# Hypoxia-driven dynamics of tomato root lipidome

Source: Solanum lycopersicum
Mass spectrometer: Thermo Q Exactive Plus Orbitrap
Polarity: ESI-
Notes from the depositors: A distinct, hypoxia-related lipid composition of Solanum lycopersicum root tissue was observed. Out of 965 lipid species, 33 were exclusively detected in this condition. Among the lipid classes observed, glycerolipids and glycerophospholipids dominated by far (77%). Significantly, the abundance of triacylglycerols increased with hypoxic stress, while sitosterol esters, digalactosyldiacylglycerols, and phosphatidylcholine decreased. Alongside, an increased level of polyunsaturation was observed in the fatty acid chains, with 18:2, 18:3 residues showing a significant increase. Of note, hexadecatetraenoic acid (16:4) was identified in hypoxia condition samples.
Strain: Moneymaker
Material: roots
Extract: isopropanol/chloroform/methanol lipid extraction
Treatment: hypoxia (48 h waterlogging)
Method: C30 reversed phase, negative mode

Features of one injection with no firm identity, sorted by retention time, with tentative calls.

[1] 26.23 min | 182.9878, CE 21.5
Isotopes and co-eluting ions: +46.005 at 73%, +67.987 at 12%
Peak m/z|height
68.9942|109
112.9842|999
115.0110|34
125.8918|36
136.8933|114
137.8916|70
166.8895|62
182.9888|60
Likely inorganic or metal-containing ion. (p = 0.80)

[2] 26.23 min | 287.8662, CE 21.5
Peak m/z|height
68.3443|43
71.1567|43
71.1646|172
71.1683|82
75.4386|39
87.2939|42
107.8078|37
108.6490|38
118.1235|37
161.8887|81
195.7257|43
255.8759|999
Likely inorganic or metal-containing ion. A better scan would help confirm this. (p = 0.78)

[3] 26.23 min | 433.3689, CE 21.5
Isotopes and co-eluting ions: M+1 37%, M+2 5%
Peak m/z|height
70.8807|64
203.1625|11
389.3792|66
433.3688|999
Composition C28H49O3-; not identified further.

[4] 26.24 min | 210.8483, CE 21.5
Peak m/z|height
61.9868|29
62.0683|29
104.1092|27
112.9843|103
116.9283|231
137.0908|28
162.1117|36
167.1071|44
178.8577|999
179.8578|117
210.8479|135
Likely inorganic or metal-containing ion. (p = 0.80) The spectrum may be mixed.

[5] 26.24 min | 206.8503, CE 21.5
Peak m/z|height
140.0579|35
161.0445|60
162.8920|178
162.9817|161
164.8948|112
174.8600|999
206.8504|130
Likely inorganic or metal-containing ion. (p = 0.80) The spectrum may be mixed.

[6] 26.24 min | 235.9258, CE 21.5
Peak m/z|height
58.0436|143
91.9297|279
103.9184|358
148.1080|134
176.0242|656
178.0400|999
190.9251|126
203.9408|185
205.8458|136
Likely inorganic or metal-containing ion. (p = 0.80) The spectrum may be mixed.

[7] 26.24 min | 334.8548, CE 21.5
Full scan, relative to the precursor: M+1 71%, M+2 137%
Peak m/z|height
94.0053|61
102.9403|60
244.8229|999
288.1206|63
Likely inorganic or metal-containing ion. (p = 0.65)

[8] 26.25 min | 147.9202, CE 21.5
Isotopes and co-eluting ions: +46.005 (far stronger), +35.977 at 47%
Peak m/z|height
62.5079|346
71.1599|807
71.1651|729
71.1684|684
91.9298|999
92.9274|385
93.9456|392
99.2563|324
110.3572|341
Likely inorganic or metal-containing ion. A better scan would help confirm this. (p = 0.78)

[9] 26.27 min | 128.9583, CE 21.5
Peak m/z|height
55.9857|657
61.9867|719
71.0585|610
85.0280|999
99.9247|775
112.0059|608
Likely inorganic or metal-containing ion. A better scan would help confirm this. (p = 0.78) The spectrum may be mixed.

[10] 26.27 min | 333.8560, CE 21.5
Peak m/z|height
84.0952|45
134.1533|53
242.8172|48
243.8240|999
Likely inorganic or metal-containing ion. (p = 0.65)

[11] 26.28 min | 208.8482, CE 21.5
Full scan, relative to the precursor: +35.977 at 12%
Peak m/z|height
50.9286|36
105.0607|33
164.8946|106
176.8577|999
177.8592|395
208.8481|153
Likely inorganic or metal-containing ion. (p = 0.80)

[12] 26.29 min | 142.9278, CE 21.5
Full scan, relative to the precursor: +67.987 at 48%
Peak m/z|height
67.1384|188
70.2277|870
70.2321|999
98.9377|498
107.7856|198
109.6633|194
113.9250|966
Likely inorganic or metal-containing ion. A better scan would help confirm this. (p = 0.78)

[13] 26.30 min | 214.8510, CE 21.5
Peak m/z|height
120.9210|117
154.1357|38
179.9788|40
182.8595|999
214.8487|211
Likely inorganic or metal-containing ion. (p = 0.65) The spectrum may be mixed.

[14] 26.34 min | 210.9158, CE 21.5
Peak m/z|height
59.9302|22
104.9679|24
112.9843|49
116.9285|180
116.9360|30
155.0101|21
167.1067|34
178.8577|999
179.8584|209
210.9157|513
Likely inorganic or metal-containing ion. (p = 0.80) The spectrum may be mixed.

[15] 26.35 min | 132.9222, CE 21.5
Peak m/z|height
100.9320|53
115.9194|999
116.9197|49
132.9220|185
Likely inorganic or metal-containing ion. A better scan would help confirm this. (p = 0.78)

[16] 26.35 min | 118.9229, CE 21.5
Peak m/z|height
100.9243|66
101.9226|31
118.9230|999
Likely inorganic or metal-containing ion. A better scan would help confirm this. (p = 0.78) The spectrum may be mixed.

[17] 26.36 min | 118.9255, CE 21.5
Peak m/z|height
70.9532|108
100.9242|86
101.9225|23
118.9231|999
Likely inorganic or metal-containing ion. (p = 0.80) The spectrum may be mixed.

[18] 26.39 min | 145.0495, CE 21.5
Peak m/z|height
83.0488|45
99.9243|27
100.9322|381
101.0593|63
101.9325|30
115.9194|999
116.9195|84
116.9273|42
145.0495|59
Likely inorganic or metal-containing ion. (p = 0.80) The spectrum may be mixed.

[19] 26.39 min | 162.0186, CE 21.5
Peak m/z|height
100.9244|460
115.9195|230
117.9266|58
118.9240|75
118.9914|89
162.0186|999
Likely inorganic or metal-containing ion. (p = 0.80) The spectrum may be mixed.

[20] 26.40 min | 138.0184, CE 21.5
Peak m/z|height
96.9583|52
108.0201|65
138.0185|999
Likely inorganic or metal-containing ion. A better scan would help confirm this. (p = 0.78)

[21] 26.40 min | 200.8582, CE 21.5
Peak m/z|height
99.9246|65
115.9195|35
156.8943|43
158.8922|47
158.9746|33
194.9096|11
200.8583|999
Likely inorganic or metal-containing ion. (p = 0.80)

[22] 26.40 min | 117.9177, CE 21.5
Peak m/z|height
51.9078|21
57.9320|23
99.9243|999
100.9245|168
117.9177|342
Likely inorganic or metal-containing ion. A better scan would help confirm this. (p = 0.78) The spectrum may be mixed.

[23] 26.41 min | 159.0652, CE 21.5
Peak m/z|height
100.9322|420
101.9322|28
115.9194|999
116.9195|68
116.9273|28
Likely inorganic or metal-containing ion. (p = 0.80) The spectrum may be mixed.

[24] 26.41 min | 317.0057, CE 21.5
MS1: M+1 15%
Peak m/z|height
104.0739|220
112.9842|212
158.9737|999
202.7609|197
Likely inorganic or metal-containing ion. (p = 0.65)

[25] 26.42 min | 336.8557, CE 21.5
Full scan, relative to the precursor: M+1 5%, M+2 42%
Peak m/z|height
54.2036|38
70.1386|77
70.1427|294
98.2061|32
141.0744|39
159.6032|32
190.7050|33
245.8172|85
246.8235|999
Likely inorganic or metal-containing ion. A better scan would help confirm this. (p = 0.78)

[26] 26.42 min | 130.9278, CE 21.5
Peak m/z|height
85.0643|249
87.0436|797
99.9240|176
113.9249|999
Likely inorganic or metal-containing ion. A better scan would help confirm this. (p = 0.78) The spectrum may be mixed.

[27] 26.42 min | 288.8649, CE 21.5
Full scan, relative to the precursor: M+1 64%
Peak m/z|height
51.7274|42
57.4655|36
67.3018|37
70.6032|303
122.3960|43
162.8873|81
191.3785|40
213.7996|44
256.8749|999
Likely inorganic or metal-containing ion. A better scan would help confirm this. (p = 0.78)

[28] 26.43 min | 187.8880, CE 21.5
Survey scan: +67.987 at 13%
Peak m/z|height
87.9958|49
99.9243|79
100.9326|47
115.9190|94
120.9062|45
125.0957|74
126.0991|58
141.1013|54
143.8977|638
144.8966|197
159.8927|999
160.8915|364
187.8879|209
Likely inorganic or metal-containing ion. (p = 0.80)

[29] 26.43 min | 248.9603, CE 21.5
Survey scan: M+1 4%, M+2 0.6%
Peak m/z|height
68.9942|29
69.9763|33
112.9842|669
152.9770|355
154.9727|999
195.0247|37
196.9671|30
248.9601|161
Likely inorganic or metal-containing ion. (p = 0.80)
